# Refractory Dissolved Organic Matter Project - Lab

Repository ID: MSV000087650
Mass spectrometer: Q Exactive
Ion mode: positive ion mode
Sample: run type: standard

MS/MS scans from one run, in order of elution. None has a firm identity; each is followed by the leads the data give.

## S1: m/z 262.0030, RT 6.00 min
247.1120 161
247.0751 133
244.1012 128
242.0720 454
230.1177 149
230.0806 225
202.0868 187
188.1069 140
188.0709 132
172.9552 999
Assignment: Best ion formula, uncertain: C10H10Cl2NO3+.

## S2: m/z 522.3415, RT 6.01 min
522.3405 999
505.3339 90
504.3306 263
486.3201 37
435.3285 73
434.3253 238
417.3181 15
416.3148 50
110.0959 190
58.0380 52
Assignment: Best ion formula, uncertain: C29H48NO7+. Estimated probability 0.70.
Assigned peaks: 522.3405 = precursor | 504.3306 = C29H46NO6+ (H2O lost) | 486.3201 = C29H44NO5+ (2 H2O lost) | 434.3253 = C26H44NO4+ (C3H4O3 lost) | 416.3148 = C26H42NO3+ (C3H6O4 lost) | 110.0959 = C7H12N+

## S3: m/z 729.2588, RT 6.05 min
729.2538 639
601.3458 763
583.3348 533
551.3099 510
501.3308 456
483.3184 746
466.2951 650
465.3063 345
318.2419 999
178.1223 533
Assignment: Formula: undetermined. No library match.

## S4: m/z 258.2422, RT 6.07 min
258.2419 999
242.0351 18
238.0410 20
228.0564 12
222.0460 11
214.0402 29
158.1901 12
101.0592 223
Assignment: Best ion formula, uncertain: C15H32NO2+. Estimated probability 0.80.
Assigned peaks: 258.2419 = precursor | 158.1901 = C10H24N+ (C5H8O2 lost) | 101.0592 = C5H9O2+ (C10H23N lost)

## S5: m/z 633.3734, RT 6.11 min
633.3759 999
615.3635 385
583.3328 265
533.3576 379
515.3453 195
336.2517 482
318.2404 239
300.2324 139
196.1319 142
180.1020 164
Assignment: Formula: undetermined. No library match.

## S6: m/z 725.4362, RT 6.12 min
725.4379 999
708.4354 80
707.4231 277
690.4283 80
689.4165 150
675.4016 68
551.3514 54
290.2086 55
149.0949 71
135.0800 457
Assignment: Best ion formula, uncertain: C41H61N2O9+. Estimated probability 0.58.
Assigned peaks: 725.4379 = precursor | 707.4231 = C41H59N2O8+ (H2O lost) | 689.4165 = C41H57N2O7+ (2 H2O lost) | 551.3514 = C38H47O3+ (C3H14N2O6 lost) | 149.0949 = C10H13O+ | 135.0800 = C9H11O+

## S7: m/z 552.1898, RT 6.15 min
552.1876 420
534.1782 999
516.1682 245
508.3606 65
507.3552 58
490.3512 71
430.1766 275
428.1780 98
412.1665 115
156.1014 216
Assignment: Losses from the precursor: H2O to 534.1782, 2 H2O to 516.1682. Fragments with one fitting formula: 156.1014 C8H14NO2+. Formula: undetermined. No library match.

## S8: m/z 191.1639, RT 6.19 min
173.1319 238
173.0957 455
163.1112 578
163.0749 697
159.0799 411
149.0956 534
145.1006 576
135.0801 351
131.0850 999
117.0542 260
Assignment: Best ion formula, uncertain: C10H23O3+. This scan alone may not settle the call.

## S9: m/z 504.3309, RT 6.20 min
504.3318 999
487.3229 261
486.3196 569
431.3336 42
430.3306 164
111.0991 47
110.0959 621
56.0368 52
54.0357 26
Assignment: Ion C29H46NO6+, likely [M+H]+ of C29H45NO6; structure open. Estimated probability 0.89.
Assigned peaks: 504.3318 = precursor | 486.3196 = C29H44NO5+ (H2O lost) | 430.3306 = C27H44NO3+ (C2H2O3 lost) | 110.0959 = C7H12N+

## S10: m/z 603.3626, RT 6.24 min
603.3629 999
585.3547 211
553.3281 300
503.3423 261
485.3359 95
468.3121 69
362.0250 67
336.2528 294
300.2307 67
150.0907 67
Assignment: Best ion formula, uncertain: C33H51N2O8+.

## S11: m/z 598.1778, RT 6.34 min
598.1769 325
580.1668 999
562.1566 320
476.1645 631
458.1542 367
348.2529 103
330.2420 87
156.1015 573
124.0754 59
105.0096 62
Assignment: Losses from the precursor: H2O to 580.1668, 2 H2O to 562.1566. Fragments with one fitting formula: 156.1015 C8H14NO2+, 124.0754 C7H10NO+. Formula: undetermined. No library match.

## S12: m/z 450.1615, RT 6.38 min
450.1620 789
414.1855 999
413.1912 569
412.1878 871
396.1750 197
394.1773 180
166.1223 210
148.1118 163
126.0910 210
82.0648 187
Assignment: Fragments with one fitting formula: 166.1223 C10H16NO+, 148.1118 C10H14N+, 126.0910 C7H12NO+, 82.0648 C5H8N+. Formula: undetermined. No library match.

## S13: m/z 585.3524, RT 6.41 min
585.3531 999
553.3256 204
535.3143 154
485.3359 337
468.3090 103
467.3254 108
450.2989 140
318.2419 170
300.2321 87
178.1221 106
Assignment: Best ion formula, uncertain: C33H49N2O7+. Estimated probability 0.55.
Assigned peaks: 585.3531 = precursor | 553.3256 = C32H45N2O6+ (CH4O lost) | 535.3143 = C32H43N2O5+ (CH6O2 lost) | 485.3359 = C29H45N2O4+ (C4H4O3 lost) | 468.3090 = C29H42NO4+ (C4H7NO3 lost) | 467.3254 = C29H43N2O3+ (C4H6O4 lost) | 450.2989 = C29H40NO3+ (C4H9NO4 lost) | 318.2419 = C20H32NO2+ | 300.2321 = C20H30NO+ | 178.1221 = C11H16NO+

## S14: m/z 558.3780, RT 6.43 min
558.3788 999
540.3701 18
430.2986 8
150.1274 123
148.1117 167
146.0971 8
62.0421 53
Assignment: Fragments with one fitting formula: 150.1274 C10H16N+, 148.1117 C10H14N+. Formula: undetermined. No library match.

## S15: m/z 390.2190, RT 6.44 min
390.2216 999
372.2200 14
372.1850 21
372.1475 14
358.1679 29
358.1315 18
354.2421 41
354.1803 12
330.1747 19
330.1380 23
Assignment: Losses from the precursor: HCl to 354.2421. Formula: undetermined. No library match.

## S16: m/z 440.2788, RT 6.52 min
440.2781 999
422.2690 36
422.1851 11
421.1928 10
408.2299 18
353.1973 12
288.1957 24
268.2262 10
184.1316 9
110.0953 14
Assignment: Best ion formula, uncertain: C27H38NO4+. Estimated probability 0.73.
Assigned peaks: 440.2781 = precursor | 422.2690 = C27H36NO3+ (H2O lost) | 353.1973 = C22H27NO3+• | 288.1957 = C18H26NO2+ (C9H12O2 lost) | 268.2262 = C16H30NO2+ (C11H8O2 lost) | 110.0953 = C7H12N+

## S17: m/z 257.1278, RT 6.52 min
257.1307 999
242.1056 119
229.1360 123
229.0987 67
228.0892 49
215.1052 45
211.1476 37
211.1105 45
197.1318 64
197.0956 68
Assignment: Formula: undetermined. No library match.

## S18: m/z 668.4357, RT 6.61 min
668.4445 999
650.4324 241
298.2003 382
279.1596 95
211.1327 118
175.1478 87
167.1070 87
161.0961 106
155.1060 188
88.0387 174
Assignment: Fragments with one fitting formula: 155.1060 C9H15O2+, 88.0387 C3H6NO2+. Formula: undetermined. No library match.

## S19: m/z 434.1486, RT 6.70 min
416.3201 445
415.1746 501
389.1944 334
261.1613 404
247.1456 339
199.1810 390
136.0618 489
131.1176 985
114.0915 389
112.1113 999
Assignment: Fragments with one fitting formula: 131.1176 C6H15N2O+, 114.0915 C6H12NO+, 112.1113 C7H14N+. Formula: undetermined. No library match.

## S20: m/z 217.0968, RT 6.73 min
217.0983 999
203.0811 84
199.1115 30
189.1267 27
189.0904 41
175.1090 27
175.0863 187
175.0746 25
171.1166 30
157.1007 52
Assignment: Losses from the precursor: C2H2O to 175.0863. Candidate ion formulas, none certain: C12H13N2O2+, score 0.64. If C12H13N2O2+: assigned ions: 203.0811 C11H11N2O2+, 175.0863 C10H11N2O+, 175.0746 C11H11O2+. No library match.

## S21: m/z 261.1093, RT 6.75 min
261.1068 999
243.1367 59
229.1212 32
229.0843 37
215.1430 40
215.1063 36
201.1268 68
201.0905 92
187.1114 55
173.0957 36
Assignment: Best ion formula, uncertain: C13H18NaO4+. The call may need more than this one scan.

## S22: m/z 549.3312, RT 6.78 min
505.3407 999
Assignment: Losses from the precursor: CO2 to 505.3407. Candidate ion formulas, none certain: C33H45N2O5+, score 0.29. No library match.

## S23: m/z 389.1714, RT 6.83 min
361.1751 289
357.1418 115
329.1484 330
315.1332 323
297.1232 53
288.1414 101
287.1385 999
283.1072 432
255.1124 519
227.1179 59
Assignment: Ion C20H25N2O6+, likely [M+H]+ of C20H24N2O6; structure open. Estimated probability 0.88.
Assigned peaks: 361.1751 = C19H25N2O5+ (CO lost) | 329.1484 = C18H21N2O4+ (C2H4O2 lost) | 315.1332 = C17H19N2O4+ (C3H6O2 lost) | 297.1232 = C17H17N2O3+ (C3H8O3 lost) | 287.1385 = C16H19N2O3+ (C4H6O3 lost) | 283.1072 = C16H15N2O3+ (C4H10O3 lost) | 255.1124 = C15H15N2O2+ (C5H10O4 lost) | 227.1179 = C14H15N2O+ (C6H10O5 lost)

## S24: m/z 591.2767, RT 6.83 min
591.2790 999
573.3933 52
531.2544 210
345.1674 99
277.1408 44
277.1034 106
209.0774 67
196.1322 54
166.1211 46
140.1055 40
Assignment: Best ion formula, uncertain: C29H44NaO11+. Estimated probability 0.80.
Assigned peaks: 591.2790 = precursor | 531.2544 = C27H40NaO9+ (C2H4O2 lost) | 277.1408 = C14H22NaO4+ | 277.1034 = C13H18NaO5+ | 209.0774 = C9H14NaO4+

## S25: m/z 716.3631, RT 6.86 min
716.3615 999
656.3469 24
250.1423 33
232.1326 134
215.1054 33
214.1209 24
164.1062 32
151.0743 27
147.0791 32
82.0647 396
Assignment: Fragments with one fitting formula: 164.1062 C10H14NO+, 82.0647 C5H8N+. Formula: undetermined. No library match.

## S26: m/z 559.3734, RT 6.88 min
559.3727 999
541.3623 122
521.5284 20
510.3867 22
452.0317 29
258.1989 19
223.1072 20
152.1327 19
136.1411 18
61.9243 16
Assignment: Best ion formula, uncertain: C32H51N2O6+.

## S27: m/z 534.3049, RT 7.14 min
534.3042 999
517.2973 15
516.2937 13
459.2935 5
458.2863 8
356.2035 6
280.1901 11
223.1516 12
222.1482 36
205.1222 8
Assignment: Losses from the precursor: H2O to 516.2937. Formula: undetermined. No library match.

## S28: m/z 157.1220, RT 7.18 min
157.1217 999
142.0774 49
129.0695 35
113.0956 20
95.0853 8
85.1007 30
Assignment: Ion C9H17O2+, likely [M+H]+ of C9H16O2; structure open.

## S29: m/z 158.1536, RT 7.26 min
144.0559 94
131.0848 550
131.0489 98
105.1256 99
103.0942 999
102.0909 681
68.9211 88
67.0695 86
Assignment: Ion C9H20NO+, likely [M+H]+ of C9H19NO; structure open. Some main peaks are unassigned, so the spectrum may be mixed.

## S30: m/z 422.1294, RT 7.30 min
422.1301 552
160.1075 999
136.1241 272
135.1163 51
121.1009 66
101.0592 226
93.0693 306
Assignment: Fragments with one fitting formula: 160.1075 C6H14N3O2+, 135.1163 C10H15+, 121.1009 C9H13+, 101.0592 C5H9O2+, 93.0693 C7H9+. Candidate ion formulas, none certain: C20H25ClN3O3S+, score 0.11. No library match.

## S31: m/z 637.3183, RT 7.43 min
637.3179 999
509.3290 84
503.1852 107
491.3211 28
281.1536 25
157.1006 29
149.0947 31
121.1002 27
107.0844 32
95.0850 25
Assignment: Fragments with one fitting formula: 157.1006 C12H13+, 95.0850 C7H11+. Formula: undetermined. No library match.

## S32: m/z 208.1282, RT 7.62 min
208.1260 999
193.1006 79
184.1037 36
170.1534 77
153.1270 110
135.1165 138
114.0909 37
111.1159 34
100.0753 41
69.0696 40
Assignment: Fragments with one fitting formula: 135.1165 C10H15+, 111.1159 C8H15+, 100.0753 C5H10NO+. Formula: undetermined. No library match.

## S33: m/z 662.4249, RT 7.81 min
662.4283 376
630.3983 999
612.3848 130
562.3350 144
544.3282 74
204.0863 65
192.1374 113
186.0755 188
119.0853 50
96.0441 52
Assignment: Best ion formula, uncertain: C37H60NO9+. Estimated probability 0.65.
Assigned peaks: 662.4283 = precursor | 630.3983 = C36H56NO8+ (CH4O lost) | 562.3350 = C31H48NO8+ (C6H12O lost) | 204.0863 = C8H14NO5+ | 192.1374 = C12H18NO+ | 186.0755 = C8H12NO4+ | 119.0853 = C9H11+ | 96.0441 = C5H6NO+

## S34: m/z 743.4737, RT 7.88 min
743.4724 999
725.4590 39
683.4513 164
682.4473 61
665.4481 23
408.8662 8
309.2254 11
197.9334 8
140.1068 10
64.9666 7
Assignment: Losses from the precursor: C2H4O2 to 683.4513. Fragments with one fitting formula: 140.1068 C8H14NO+. Formula: undetermined. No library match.
